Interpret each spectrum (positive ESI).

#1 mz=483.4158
ion 81.0704: 4 <C6H9+> | ion 95.0861: 4 | ion 105.0704: 3 | ion 107.0860: 4 | ion 109.1018: 4 | ion 195.1492: 5 <C11H19N2O+> | ion 196.1335: 16 <C11H18NO2+> | ion 213.1602: 19 <C11H21N2O2+> | ion 214.1441: 27 <C11H20NO3+> | ion 227.1755: 23 <C12H23N2O2+> | ion 228.1597: 37 <C12H22NO3+> | ion 228.1810: 3 | ion 231.1712: 3 | ion 245.1859: 17 | ion 264.1499: 3 | ion 281.2951: 21 | ion 282.2792: 100 <C18H36NO+> | ion 282.3105: 5 | ion 296.2954: 14 <C19H38NO+> | ion 299.3067: 10 <C18H39N2O+> | ion 314.8821: 3 | ion 483.4107: 13.
ID: Ion formula probably C28H55N2O4+. Estimated probability 0.81. RT = 11.4 min

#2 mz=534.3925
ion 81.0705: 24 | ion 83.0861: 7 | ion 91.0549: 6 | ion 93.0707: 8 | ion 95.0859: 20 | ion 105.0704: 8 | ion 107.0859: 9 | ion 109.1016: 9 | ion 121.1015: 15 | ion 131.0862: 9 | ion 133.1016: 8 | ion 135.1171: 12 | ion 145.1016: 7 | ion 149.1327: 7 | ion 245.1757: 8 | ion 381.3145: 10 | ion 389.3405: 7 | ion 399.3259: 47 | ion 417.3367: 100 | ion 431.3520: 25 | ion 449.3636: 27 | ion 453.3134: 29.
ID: Ion formula probably C29H57ClNO5+. RT = 11.9 min

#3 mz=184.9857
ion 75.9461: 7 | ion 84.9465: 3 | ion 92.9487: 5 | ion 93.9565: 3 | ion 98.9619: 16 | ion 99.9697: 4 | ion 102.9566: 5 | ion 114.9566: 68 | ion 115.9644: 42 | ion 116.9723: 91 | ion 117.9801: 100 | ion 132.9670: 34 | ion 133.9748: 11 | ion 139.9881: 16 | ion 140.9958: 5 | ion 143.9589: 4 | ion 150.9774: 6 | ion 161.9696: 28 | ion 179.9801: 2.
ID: Reads as inorganic or metal-containing ion. Estimated probability 0.80. RT = 12.1 min

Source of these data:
Source given for the study: environmental samples
Acquired on: Q Exactive
Extract: solid-phase extraction, PPL cartridge
Material: seawater dissolved organic matter
Setting: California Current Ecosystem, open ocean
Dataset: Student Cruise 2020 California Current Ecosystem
Keywords: DOM, Ocean, CCE
